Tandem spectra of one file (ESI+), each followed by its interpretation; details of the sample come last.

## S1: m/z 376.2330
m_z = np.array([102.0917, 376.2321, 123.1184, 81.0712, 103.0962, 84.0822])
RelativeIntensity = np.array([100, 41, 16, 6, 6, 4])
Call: By mass alone: 102.0917 C5H12NO+. Formula candidates: C18H34NO7+ (38% of fragment height). Retention 1.7 min.

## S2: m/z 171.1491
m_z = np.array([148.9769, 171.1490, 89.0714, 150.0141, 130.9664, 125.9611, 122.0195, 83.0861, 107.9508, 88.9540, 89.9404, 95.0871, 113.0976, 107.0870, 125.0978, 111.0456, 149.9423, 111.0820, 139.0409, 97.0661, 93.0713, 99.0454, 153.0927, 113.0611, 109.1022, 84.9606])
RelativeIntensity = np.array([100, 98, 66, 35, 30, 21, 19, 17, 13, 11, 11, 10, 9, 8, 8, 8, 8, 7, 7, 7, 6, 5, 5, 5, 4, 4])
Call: Ion formula probably C9H19N2O+. Some main peaks are unassigned, so the spectrum may be mixed. Retention 1.8 min.

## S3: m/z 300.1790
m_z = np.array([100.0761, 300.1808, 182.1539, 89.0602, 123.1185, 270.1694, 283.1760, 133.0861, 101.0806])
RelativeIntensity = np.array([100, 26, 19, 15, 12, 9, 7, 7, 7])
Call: By mass alone: 133.0861 C6H13O3+, 100.0761 C5H10NO+, 89.0602 C4H9O2+. Retention 1.5 min.

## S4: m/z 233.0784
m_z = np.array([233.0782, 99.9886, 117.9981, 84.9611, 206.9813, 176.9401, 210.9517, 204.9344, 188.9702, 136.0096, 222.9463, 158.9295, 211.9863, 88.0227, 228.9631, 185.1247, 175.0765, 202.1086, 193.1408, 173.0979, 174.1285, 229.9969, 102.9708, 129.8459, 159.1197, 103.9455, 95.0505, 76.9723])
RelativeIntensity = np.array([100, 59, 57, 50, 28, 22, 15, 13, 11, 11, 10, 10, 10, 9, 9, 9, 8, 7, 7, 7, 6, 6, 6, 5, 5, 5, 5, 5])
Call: Composition C11H14NaO4+; not identified further. Another ion of the same compound would help confirm this. Some main peaks are unassigned, so the spectrum may be mixed. Retention 1.8 min.

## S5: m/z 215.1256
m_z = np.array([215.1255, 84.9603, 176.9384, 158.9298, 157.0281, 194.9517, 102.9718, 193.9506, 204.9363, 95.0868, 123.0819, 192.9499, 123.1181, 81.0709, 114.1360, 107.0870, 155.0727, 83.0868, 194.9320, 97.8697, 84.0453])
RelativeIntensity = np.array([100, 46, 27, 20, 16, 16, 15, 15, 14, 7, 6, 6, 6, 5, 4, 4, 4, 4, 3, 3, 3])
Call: Ion formula probably C9H20NaO4+. Another ion of the same compound would help confirm this. Some main peaks are unassigned, so the spectrum may be mixed. Retention 1.7 min.

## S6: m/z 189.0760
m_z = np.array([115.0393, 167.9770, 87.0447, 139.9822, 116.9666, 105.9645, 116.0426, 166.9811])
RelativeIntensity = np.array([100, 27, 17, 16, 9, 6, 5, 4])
label = ["C5H7O3+ loss of C3H6O2", "", "C4H7O2+", "", "", "", "", ""]
Call: C8H13O5+; most likely C8H12O5 as [M+H]+. No structure assigned. Retention 1.6 min.

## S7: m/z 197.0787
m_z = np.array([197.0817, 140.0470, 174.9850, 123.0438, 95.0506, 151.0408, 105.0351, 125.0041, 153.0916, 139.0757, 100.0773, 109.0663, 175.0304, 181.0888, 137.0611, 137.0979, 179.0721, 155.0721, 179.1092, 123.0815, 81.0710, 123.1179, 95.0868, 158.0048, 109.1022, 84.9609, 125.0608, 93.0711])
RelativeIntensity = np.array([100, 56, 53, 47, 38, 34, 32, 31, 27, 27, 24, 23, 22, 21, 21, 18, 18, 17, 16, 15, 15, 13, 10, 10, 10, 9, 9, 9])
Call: Composition C10H13O4+; not identified further. Retention 1.7 min.

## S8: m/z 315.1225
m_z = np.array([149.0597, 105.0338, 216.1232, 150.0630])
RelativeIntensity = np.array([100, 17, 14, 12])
label = ["C9H9O2+", "C7H5O+", "", ""]
Call: [M+H]+ of C18H18O5; probably Diethylene glycol dibenzoate, O=C(OCCOCCOC(=O)c1ccccc1)c1ccccc1 or a near isomer. Retention 1.6 min.
Structure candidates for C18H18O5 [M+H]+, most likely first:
  Diethylene glycol dibenzoate, O=C(OCCOCCOC(=O)c1ccccc1)c1ccccc1: 0.42
  not listed: 0.58

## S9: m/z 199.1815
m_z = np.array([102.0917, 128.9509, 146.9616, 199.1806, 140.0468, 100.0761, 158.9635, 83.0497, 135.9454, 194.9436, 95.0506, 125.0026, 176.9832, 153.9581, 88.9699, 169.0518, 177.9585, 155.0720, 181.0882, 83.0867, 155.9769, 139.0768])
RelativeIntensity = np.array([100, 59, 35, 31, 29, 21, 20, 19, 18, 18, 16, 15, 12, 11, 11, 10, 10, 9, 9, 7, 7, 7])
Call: Ion formula probably C11H23N2O+. The call may need more than this one scan. Some main peaks are unassigned, so the spectrum may be mixed. Retention 1.5 min.

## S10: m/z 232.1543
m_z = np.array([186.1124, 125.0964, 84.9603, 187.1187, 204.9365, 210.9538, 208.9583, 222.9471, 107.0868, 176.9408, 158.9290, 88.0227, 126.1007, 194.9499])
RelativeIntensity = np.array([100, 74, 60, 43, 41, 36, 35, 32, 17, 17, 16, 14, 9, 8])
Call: Ion formula probably C11H22NO4+. Some main peaks are unassigned, so the spectrum may be mixed. Retention 1.5 min.

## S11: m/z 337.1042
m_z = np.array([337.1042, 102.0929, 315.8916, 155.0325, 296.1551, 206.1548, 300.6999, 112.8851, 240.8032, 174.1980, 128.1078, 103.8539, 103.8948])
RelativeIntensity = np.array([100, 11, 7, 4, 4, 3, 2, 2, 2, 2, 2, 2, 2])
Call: Composition C18H18NaO5+; not identified further. Another ion of the same compound would help confirm this. Retention 1.8 min.

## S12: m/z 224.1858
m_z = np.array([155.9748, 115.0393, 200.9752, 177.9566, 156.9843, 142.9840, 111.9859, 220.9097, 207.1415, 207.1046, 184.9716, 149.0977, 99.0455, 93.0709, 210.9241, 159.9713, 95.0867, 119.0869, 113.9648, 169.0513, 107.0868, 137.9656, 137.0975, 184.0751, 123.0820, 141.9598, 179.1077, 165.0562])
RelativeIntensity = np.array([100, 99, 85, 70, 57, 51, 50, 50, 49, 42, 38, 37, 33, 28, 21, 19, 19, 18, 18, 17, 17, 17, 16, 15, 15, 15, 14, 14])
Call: Ion formula probably C10H26NO4+. The call may need more than this one scan. Some main peaks are unassigned, so the spectrum may be mixed. Retention 1.5 min.

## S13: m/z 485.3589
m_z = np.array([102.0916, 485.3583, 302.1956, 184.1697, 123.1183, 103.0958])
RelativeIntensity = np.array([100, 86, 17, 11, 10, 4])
label = ["C5H12NO+", "precursor", "", "C11H22NO+", "", ""]
Call: Likely CC1(C)CC(OC(=O)CCC(=O)OC2CC(C)(C)N(CCO)C(C)(C)C2)CC(C)(C)N1CCO (C26H48N2O6, [M+H]+). Class: Piperidines. Retention 1.7 min.
Structure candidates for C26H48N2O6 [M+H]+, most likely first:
  CC1(C)CC(OC(=O)CCC(=O)OC2CC(C)(C)N(CCO)C(C)(C)C2)CC(C)(C)N1CCO: 0.72
  CCON1C(C)(C)CC(OC(=O)CCC(=O)OC2CC(C)(C)N(OCC)C(C)(C)C2)CC1(C)C: 0.04
  not listed: 0.24

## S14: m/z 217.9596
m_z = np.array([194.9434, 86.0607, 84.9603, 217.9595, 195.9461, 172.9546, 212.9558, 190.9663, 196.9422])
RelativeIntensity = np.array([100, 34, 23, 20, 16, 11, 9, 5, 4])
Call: Likely inorganic or metal-containing ion. Retention 1.5 min.

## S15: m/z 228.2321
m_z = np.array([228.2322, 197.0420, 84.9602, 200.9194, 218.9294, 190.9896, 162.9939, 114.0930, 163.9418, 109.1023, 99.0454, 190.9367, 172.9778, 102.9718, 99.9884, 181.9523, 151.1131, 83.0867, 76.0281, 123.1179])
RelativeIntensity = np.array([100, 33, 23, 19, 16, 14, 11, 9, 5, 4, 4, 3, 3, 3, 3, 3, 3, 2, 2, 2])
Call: Likely inorganic or metal-containing ion. This scan alone may not settle the call. Retention 1.5 min.

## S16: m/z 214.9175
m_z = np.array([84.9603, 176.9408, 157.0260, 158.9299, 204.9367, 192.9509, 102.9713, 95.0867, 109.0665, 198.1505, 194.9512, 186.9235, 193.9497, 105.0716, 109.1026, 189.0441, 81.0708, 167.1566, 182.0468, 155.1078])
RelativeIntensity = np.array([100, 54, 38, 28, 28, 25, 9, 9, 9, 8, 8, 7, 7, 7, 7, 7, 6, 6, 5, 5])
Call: Likely inorganic or metal-containing ion. Retention 1.5 min.

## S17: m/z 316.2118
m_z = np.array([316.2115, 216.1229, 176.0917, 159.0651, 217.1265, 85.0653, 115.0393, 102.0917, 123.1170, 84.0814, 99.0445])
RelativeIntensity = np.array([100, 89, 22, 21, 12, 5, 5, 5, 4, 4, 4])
label = ["precursor", "C10H18NO4+", "C7H14NO4+", "C7H11O4+", "", "C5H9O+", "C5H7O3+", "C5H12NO+", "C9H15+", "C5H10N+", "C5H7O2+"]
Call: [M+H]+ of C16H29NO5; best candidate, uncertain: COC(=O)CCC(=O)OCCN1C(C)(C)CC(O)CC1(C)C. Retention 1.5 min.
Structure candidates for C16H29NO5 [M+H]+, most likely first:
  COC(=O)CCC(=O)OCCN1C(C)(C)CC(O)CC1(C)C: 0.65
  C=C(CC(=O)OC)OOCCN1C(C)(C)CC(O)CC1(C)C: 0.06
  COC(=O)CCC(=O)OCCN1C(C)(C)CCC(O)C1(C)C: 0.03
  not listed: 0.26

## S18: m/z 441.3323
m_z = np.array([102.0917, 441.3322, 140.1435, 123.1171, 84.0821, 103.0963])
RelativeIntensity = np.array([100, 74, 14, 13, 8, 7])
label = ["C5H12NO+", "precursor", "C9H18N+", "C9H15+", "", ""]
Call: C24H45N2O5+; most likely C24H44N2O5 as [M+H]+. No structure assigned. Class: Piperidines. Retention 1.6 min.
Structure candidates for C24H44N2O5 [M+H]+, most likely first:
  CC1(C)CC(OC(=O)CCC(=O)OC2CC(C)(C)N(CCO)C(C)(C)C2)CC(C)(C)N1 (in silico): 0.16
  not listed: 0.84

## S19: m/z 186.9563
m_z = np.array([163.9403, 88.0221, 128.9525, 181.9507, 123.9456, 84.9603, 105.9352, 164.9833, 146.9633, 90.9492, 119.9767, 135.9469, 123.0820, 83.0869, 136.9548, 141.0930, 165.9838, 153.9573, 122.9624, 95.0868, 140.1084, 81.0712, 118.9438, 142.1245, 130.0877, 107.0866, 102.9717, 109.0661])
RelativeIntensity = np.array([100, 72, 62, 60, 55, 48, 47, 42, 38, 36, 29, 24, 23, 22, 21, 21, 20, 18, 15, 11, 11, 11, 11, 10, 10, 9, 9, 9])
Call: Likely inorganic or metal-containing ion. Retention 1.7 min.

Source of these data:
Study organism: Bike
Instrument: Q Exactive
Study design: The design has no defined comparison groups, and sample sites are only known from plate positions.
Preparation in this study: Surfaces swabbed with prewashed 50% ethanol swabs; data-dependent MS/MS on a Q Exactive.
Sample: material: swab of bike, helmet or lock surface; extract: 50% ethanol swab; setting: bike and helmet surfaces
Study: Wide MS Course Human Habitat Group 1
